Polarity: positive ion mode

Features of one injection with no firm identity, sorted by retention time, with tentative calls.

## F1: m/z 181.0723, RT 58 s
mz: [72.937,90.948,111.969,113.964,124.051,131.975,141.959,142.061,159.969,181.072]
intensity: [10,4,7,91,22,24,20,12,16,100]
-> Composition C7H9N4O2+; not identified further. Much of the strong signal is not assigned to this ion.

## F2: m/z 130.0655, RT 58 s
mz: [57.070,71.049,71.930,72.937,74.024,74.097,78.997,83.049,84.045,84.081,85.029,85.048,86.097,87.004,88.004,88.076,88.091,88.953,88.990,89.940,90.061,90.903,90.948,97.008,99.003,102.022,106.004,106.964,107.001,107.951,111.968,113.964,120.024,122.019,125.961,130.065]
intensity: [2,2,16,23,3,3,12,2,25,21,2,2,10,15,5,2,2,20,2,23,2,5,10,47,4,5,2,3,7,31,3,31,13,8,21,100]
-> Tentative composition C9H8N+. This spectrum alone may not be enough to confirm it. Much of the strong signal is not assigned to this ion.

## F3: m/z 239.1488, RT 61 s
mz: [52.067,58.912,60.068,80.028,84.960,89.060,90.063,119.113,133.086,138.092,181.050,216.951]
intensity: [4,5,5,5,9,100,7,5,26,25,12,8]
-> Tentatively pentaethylene glycol, OCCOCCOCCOCCOCCO (C10H22O6, [M+H]+). Confidence 0.61.
Peaks:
  89.060 C4H9O2+
  133.086 C6H13O3+
Possible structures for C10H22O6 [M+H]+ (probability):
  0.61 pentaethylene glycol, OCCOCCOCCOCCOCCO
  0.39 something else

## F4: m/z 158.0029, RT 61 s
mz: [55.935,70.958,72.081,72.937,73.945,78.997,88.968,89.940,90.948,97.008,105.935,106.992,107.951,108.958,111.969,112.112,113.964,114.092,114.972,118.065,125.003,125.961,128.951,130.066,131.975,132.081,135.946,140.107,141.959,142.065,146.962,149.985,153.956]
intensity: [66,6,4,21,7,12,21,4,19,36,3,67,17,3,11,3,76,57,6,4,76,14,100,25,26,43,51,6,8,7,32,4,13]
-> Likely inorganic or metal-containing ion. Confidence 0.80.

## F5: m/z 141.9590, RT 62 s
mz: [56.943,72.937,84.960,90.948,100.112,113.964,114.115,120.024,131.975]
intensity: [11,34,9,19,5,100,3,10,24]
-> Likely inorganic or metal-containing ion. Confidence 0.80.

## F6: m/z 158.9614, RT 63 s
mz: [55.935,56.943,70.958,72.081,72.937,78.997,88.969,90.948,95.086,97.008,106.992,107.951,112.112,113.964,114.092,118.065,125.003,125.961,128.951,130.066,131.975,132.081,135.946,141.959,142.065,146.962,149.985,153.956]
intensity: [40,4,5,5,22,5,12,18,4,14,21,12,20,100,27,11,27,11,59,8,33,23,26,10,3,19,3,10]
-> Likely inorganic or metal-containing ion. Confidence 0.80.

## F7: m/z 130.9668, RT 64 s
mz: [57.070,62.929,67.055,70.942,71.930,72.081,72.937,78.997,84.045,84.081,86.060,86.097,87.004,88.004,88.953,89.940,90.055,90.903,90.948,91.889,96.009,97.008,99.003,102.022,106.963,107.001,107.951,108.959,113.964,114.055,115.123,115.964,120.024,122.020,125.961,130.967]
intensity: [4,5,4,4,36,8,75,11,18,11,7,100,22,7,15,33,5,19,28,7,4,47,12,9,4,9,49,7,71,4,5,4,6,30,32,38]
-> Likely iron adduct ion: FeC2H5NO2+. Confidence 0.97.

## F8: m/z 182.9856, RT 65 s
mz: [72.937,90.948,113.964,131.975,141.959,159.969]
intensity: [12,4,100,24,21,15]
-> Likely inorganic or metal-containing ion. Confidence 0.80.

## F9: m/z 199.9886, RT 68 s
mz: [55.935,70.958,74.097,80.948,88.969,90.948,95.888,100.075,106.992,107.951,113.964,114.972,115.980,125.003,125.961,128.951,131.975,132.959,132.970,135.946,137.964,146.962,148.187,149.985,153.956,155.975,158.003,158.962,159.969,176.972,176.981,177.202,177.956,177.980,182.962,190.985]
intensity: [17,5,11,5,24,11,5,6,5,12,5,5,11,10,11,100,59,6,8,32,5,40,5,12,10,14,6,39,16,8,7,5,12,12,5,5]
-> Likely inorganic or metal-containing ion. Confidence 0.80.

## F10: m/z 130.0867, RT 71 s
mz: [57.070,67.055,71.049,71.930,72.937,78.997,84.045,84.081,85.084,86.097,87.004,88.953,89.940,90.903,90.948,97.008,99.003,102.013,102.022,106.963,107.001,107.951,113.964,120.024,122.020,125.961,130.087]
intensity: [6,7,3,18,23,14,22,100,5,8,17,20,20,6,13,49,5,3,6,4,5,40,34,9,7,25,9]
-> Composition C6H12NO2+; not identified further. Much of the strong signal is not assigned to this ion.

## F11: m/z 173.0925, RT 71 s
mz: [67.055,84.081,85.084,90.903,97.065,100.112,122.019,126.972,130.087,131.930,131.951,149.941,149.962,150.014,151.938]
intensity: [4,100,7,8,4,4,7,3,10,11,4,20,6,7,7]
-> C7H13N2O3+; most likely C7H12N2O3 as [M+H]+. No structure assigned. Likely class: Carboxylic acids and derivatives. Confidence 0.84.
Peaks:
  84.081 C5H10N+ loss of C2H3NO3
  130.087 C6H12NO2+ loss of HNCO
Possible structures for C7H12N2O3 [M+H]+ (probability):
  0.18 1-(carbamoylamino)cyclopentane-1-carboxylic acid, NC(=O)NC1(C(=O)O)CCCC1
  0.82 something else

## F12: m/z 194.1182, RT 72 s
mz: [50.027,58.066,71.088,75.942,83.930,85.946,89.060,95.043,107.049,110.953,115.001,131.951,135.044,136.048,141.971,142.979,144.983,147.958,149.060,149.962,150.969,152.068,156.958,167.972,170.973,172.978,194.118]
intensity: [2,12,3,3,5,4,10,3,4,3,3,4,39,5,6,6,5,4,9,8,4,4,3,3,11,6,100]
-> Tentative composition C11H16NO2+. Confidence 0.66.
Peaks:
  58.066 C3H8N+
  107.049 C7H7O+ loss of C4H9NO
  135.044 C8H7O2+ loss of C3H9N
  149.060 C9H9O2+ loss of C2H7N
  194.118 C11H16NO2+ precursor
Possible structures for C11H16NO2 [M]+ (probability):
  0.47 (3-carboxyphenyl)methyl-trimethylazanium, C[N+](C)(C)Cc1cccc(C(=O)O)c1
  0.05 (4-carboxyphenyl)methyl-trimethylazanium, C[N+](C)(C)Cc1ccc(C(=O)O)cc1
  0.48 something else

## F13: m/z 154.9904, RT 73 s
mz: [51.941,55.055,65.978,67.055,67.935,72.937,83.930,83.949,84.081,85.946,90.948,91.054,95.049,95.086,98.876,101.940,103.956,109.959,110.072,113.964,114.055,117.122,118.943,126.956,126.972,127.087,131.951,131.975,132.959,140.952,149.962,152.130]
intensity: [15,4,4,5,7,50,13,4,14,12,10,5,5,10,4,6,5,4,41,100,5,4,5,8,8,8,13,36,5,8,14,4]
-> Likely inorganic or metal-containing ion. Confidence 0.80.

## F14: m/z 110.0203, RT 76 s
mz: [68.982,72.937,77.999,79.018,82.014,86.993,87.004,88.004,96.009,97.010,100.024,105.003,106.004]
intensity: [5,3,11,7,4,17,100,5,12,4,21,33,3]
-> Likely magnesium adduct ion: MgC2H4N3O+. Confidence 0.65.

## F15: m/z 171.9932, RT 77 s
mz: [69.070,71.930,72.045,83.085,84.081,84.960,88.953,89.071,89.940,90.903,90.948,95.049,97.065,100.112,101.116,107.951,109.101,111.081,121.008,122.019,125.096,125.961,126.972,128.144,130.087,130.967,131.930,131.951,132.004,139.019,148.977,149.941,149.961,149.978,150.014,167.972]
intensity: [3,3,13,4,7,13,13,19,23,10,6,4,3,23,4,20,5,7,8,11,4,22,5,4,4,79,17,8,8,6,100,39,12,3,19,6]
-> Likely inorganic or metal-containing ion. Confidence 0.80.
